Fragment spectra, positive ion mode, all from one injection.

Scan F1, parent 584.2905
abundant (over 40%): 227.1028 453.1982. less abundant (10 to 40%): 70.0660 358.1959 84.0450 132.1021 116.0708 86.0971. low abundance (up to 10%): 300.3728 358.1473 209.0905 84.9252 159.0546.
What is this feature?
Fragments with one fitting formula: 132.1021 C6H14NO2+, 116.0708 C5H10NO2+, 86.0971 C5H12N+, 84.0450 C4H6NO+, 70.0660 C4H8N+. Possible markers: 86.0971 (leucine or isoleucine immonium), 84.0450 (glutamate or glutamine fragment), 70.0660 (proline immonium). No confident formula. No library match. Observed at 467 s.

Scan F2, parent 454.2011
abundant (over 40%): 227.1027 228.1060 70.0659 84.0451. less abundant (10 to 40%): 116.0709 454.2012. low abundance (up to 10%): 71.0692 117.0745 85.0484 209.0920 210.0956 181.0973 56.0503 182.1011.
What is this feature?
Best ion formula, uncertain: C20H29N4O8+. The selected precursor is its M+1 isotope peak. Observed at 468 s.

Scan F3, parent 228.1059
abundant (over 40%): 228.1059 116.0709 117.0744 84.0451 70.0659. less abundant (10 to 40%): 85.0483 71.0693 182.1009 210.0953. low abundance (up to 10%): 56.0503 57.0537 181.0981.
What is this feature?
[M+H]+ of C10H14N2O4; a weak lead is PyroGlu-Pro, O=C1CCC(C(=O)N2CCCC2C(=O)O)N1 or something close to it. Likely class: Carboxylic acids and derivatives. The selected precursor is its M+1 isotope peak. Observed at 476 s.

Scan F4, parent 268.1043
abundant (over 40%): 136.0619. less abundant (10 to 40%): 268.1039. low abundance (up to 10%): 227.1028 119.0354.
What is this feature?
Tentatively Adenosine, Nc1ncnc2c1ncn2C1OC(CO)C(O)C1O (C10H13N5O4, [M+H]+). Likely class: Purine nucleosides. Observed at 492 s.
Candidates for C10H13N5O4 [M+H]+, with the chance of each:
  Adenosine, Nc1ncnc2c1ncn2C1OC(CO)C(O)C1O, p=0.61
  not listed, p=0.39
Fragment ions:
  136.0619 = C5H6N5+ (loss of C5H8O4)
  268.1039 = C10H14N5O4+ (precursor)

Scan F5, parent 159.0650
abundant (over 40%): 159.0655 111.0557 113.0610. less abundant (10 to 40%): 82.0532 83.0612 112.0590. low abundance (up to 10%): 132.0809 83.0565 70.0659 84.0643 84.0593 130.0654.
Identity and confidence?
Fragments with one fitting formula: 111.0557 C5H7N2O+, 83.0612 C4H7N2+. No confident formula. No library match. Observed at 508 s.

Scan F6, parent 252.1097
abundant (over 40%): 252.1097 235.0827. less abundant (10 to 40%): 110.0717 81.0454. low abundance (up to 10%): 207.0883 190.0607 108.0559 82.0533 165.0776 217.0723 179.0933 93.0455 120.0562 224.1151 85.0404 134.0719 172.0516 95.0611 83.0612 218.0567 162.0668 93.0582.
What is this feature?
Likely formula C10H13N5O3 ([M+H]+, ion C10H14N5O3+). Likely class: Carboxylic acids and derivatives. Observed at 509 s.
Candidates, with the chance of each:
  NC(=O)CC1NC(=O)C(Cc2cnc[nH]2)NC1=O as [M+H]+ (in silico), p=0.20
  Asparaginyl-Histidine, NC(=O)CC(N)C(=O)NC(Cc1c[nH]cn1)C(=O)O as [M+H-H2O]+, p=0.04
  not listed, p=0.76
Fragment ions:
  81.0454 = C4H5N2+ (loss of C6H9N3O3)
  83.0612 = C4H7N2+ (loss of C6H7N3O3)
  85.0404 = C3H5N2O+ (loss of C7H9N3O2)
  93.0455 = C5H5N2+ (loss of C5H9N3O3)
  95.0611 = C5H7N2+ (loss of C5H7N3O3)
  108.0559 = C5H6N3+ (loss of C5H8N2O3)
  110.0717 = C5H8N3+ (loss of C5H6N2O3)
  120.0562 = C6H6N3+ (loss of C4H8N2O3)
  134.0719 = C7H8N3+ (loss of C3H6N2O3)
  162.0668 = C8H8N3O+ (loss of C2H6N2O2)
  165.0776 = C7H9N4O+ (loss of C3H5NO2)
  172.0516 = C9H6N3O+ (loss of CH8N2O2)
  179.0933 = C8H11N4O+ (loss of C2H3NO2)
  190.0607 = C9H8N3O2+ (loss of CH6N2O)
  207.0883 = C9H11N4O2+ (loss of CH3NO)
  217.0723 = C10H9N4O2+ (loss of H2O + NH3)
  224.1151 = C9H14N5O2+ (loss of CO)
  235.0827 = C10H11N4O3+ (loss of NH3)
  252.1097 = C10H14N5O3+ (precursor)

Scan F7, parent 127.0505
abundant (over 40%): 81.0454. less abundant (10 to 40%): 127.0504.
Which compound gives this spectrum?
Tentatively 4-imidazoleacetic acid, O=C(O)Cc1cnc[nH]1 (C5H6N2O2, [M+H]+). Likely class: Azoles. Observed at 523 s.
Candidates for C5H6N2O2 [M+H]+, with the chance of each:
  4-imidazoleacetic acid, O=C(O)Cc1cnc[nH]1, p=0.56
  4,5-dihydropyrimidine-4-carboxylic acid, O=C(O)C1CC=NC=N1, p=0.12
  not listed, p=0.32
Fragment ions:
  81.0454 = C4H5N2+ (loss of CH2O2)
  127.0504 = C5H7N2O2+ (precursor)

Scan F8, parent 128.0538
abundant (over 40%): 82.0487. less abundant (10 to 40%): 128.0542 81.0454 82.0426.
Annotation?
The ion is C5H7N2O2+. The selected precursor is its M+1 isotope peak. Observed at 523 s.

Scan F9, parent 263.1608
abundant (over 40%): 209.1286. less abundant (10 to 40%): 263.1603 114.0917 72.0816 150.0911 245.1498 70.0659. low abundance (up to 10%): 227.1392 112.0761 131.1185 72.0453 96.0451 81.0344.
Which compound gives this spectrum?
Likely formula C11H22N2O5 ([M+H]+, ion C11H23N2O5+). The spectrum may be mixed. Observed at 528 s.
Candidates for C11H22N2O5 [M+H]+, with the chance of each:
  CC(=O)NCCCCNCC(=O)C(O)C(O)CO (in silico), p=0.14
  not listed, p=0.86
Fragment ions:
  70.0659 = C4H8N+ (loss of C7H15NO5)
  72.0816 = C4H10N+ (loss of C7H13NO5)
  112.0761 = C6H10NO+ (loss of C5H13NO4)
  114.0917 = C6H12NO+ (loss of C5H11NO4)
  131.1185 = C6H15N2O+ (loss of C5H8O4)
  150.0911 = C9H12NO+ (loss of C2H11NO4)
  209.1286 = C11H17N2O2+ (loss of 3 H2O)
  227.1392 = C11H19N2O3+ (loss of 2 H2O)
  245.1498 = C11H21N2O4+ (loss of H2O)
  263.1603 = C11H23N2O5+ (precursor)

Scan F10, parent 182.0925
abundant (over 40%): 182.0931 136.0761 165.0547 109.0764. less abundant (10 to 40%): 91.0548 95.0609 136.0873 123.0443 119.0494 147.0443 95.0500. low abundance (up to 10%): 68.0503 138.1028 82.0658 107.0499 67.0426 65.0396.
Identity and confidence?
Likely formula C8H11N3O2 ([M+H]+, ion C8H12N3O2+). The spectrum may be mixed. Observed at 563 s.

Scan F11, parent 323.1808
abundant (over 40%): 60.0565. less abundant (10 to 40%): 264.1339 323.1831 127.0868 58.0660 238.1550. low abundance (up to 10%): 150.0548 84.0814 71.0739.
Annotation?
Best ion formula, uncertain: C14H23N6O3+. Observed at 594 s.
Fragment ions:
  58.0660 = C3H8N+
  84.0814 = C5H10N+
  127.0868 = C6H11N2O+ (loss of C8H12N4O2)
  150.0548 = C8H8NO2+ (loss of C6H15N5O)
  238.1550 = C12H20N3O2+ (loss of C2H3N3O)
  264.1339 = C13H18N3O3+ (loss of CH5N3)
  323.1831 = C14H23N6O3+ (precursor)

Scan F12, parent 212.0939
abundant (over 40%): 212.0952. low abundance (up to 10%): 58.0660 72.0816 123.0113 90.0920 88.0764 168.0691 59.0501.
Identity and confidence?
The ion is C7H18NO4S+. Likely class: Organic sulfonic acids and derivatives. Observed at 598 s.
Candidates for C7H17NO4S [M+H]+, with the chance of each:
  C[N+](C)(CCO)CCCS(=O)(=O)[O-], p=0.30
  not listed, p=0.70
Fragment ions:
  58.0660 = C3H8N+ (loss of C4H10O4S)
  59.0501 = C3H7O+ (loss of C4H11NO3S)
  72.0816 = C4H10N+ (loss of C3H8O4S)
  88.0764 = C4H10NO+ (loss of C3H8O3S)
  90.0920 = C4H12NO+ (loss of C3H6O3S)
  123.0113 = C3H7O3S+ (loss of C4H11NO)
  168.0691 = C5H14NO3S+ (loss of C2H4O)
  212.0952 = C7H18NO4S+ (precursor)

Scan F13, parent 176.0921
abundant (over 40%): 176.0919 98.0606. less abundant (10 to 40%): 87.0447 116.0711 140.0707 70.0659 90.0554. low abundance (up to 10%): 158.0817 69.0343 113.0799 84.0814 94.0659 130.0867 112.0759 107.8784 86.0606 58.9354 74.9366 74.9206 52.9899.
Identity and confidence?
Likely Spermidic acid, O=C(O)CCCNCCC(=O)O (C7H13NO4, [M+H]+). Likely class: Carboxylic acids and derivatives. Observed at 623 s.
Candidates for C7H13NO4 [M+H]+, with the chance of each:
  Spermidic acid, O=C(O)CCCNCCC(=O)O, p=0.70
  not listed, p=0.30
Fragment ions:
  69.0343 = C4H5O+ (loss of C3H9NO3)
  70.0659 = C4H8N+ (loss of C3H6O4)
  84.0814 = C5H10N+ (loss of C2H4O4)
  86.0606 = C4H8NO+ (loss of C3H6O3)
  87.0447 = C4H7O2+ (loss of C3H7NO2)
  90.0554 = C3H8NO2+ (loss of C4H6O2)
  94.0659 = C6H8N+ (loss of CH6O4)
  98.0606 = C5H8NO+ (loss of C2H6O3)
  112.0759 = C6H10NO+ (loss of CH2O2 + H2O)
  116.0711 = C5H10NO2+ (loss of C2H4O2)
  130.0867 = C6H12NO2+ (loss of CH2O2)
  140.0707 = C7H10NO2+ (loss of 2 H2O)
  158.0817 = C7H12NO3+ (loss of H2O)
  176.0919 = C7H14NO4+ (precursor)

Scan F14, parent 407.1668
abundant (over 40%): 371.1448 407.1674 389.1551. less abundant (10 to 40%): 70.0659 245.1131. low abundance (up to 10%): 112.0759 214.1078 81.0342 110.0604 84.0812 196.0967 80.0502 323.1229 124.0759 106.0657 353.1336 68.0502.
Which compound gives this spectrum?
Likely formula C16H26N2O10 ([M+H]+, ion C16H27N2O10+). Likely class: Carboxylic acids and derivatives. Observed at 651 s.
Candidates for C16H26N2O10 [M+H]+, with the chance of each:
  O=C(O)CCC(NC(=O)C1CCCN1CC(=O)C(O)C(O)C(O)CO)C(=O)O (in silico), p=0.09
  O=C(O)CCC(NC(=O)C1CCCN1CC1(O)OC(CO)C(O)C1O)C(=O)O (in silico), p=0.06
  C=CC(=CNC(=O)C(O)CC(NC1(CO)OCC(O)C(O)C1O)C(=O)O)CO, p=0.03
  not listed, p=0.82
Fragment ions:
  70.0659 = C4H8N+
  80.0502 = C5H6N+
  81.0342 = C5H5O+
  84.0812 = C5H10N+
  110.0604 = C6H8NO+
  112.0759 = C6H10NO+
  196.0967 = C10H14NO3+
  214.1078 = C10H16NO4+ (loss of C6H11NO6)
  245.1131 = C10H17N2O5+ (loss of C6H10O5)
  371.1448 = C16H23N2O8+ (loss of 2 H2O)
  389.1551 = C16H25N2O9+ (loss of H2O)
  407.1674 = C16H27N2O10+ (precursor)

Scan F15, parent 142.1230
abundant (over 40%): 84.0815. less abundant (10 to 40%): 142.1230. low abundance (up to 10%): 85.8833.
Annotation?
Likely formula C8H15NO ([M+H]+, ion C8H16NO+). Observed at 665 s.
Candidates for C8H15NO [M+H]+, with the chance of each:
  Pelletierine, CC(=O)CC1CCCCN1, p=0.40
  Hygrine, CC(=O)CC1CCCN1C, p=0.08
  not listed, p=0.52
Fragment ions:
  84.0815 = C5H10N+ (loss of C3H6O)
  142.1230 = C8H16NO+ (precursor)

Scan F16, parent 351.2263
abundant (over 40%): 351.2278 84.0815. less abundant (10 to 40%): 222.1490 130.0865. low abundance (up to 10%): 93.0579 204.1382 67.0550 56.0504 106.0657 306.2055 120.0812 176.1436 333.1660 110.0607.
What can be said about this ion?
Fragments with one fitting formula: 130.0865 C6H12NO2+, 106.0657 C7H8N+, 84.0815 C5H10N+, 67.0550 C5H7+. Possible markers: 84.0815 (lysine or pipecolate immonium). Ranked ion formulas (unconfirmed): C19H31N2O4+ (83% of fragment height). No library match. The spectrum may be mixed. Observed at 669 s.

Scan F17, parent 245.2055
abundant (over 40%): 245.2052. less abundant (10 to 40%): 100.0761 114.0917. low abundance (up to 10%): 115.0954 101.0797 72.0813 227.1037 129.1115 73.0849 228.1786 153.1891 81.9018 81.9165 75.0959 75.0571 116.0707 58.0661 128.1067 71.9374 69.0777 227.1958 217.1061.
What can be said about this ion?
Likely formula C12H25N3O2 ([M+H]+, ion C12H26N3O2+). Likely class: Carboxylic acids and derivatives. The selected precursor is its M+1 isotope peak. Observed at 683 s.

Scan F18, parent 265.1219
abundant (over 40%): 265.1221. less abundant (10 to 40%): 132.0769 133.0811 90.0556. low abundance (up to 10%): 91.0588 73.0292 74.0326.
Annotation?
Best ion formula, uncertain: C9H18N3O6+. The selected precursor is its M+1 isotope peak. Observed at 709 s.

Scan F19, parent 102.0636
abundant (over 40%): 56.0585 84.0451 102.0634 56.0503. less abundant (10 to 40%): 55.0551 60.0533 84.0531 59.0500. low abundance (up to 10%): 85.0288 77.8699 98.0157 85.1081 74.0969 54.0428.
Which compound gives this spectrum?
Best ion formula, uncertain: C5H9O2+. The selected precursor is its M+1 isotope peak. Observed at 714 s.

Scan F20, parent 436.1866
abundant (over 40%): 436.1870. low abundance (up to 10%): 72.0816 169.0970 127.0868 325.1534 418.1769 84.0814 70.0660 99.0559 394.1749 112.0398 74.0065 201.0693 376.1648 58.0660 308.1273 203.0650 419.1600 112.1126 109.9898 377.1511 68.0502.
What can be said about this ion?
Best ion formula, uncertain: C17H32N5O4S2+. The selected precursor is its M+2 isotope peak. Observed at 718 s.

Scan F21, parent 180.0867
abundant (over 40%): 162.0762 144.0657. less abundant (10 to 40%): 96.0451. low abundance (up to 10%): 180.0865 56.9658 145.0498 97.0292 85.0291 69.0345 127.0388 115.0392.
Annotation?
[M+H]+ of C6H13NO5; probably Glucosamine, NC1C(O)OC(CO)C(O)C1O or a near isomer. Likely class: Organooxygen compounds. Observed at 734 s.
Candidates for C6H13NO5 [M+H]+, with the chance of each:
  Glucosamine, NC1C(O)OC(CO)C(O)C1O, p=0.46
  3-amino-3-deoxy-glucopyranose, NC1C(O)C(O)OC(CO)C1O, p=0.17
  2-amino-3,4,5,6-tetrahydroxyhexanal, NC(C=O)C(O)C(O)C(O)CO, p=0.07
  1-amino-3,4,5,6-tetrahydroxyhexan-2-one, NCC(=O)C(O)C(O)C(O)CO, p=0.06
  not listed, p=0.24
Fragment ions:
  96.0451 = C5H6NO+ (loss of CH8O4)
  97.0292 = C5H5O2+ (loss of CH9NO3)
  144.0657 = C6H10NO3+ (loss of 2 H2O)
  145.0498 = C6H9O4+ (loss of H2O + NH3)
  162.0762 = C6H12NO4+ (loss of H2O)
  180.0865 = C6H14NO5+ (precursor)

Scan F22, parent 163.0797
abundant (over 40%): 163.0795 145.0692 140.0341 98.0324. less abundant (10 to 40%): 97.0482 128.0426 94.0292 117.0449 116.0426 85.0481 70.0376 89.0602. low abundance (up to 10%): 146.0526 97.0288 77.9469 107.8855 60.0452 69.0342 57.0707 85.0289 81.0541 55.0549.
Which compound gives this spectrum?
The ion is C6H12NO4+. The selected precursor is its M+1 isotope peak. Observed at 756 s.

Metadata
Sample origin: Homo sapiens
Mass spectrometer: Thermo Q Exactive HF hybrid Orbitrap
Preparation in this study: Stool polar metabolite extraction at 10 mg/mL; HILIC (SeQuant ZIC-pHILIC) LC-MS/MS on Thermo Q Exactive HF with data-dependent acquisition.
Clinical group: not peanut allergic (tolerant)
Material: feces
Time: infancy
Sample: allergic infant: Tolerant infant; chromatography: HILIC; SeQuant ZIC-pHILIC (150 x 2.1 mm,5um)
Study: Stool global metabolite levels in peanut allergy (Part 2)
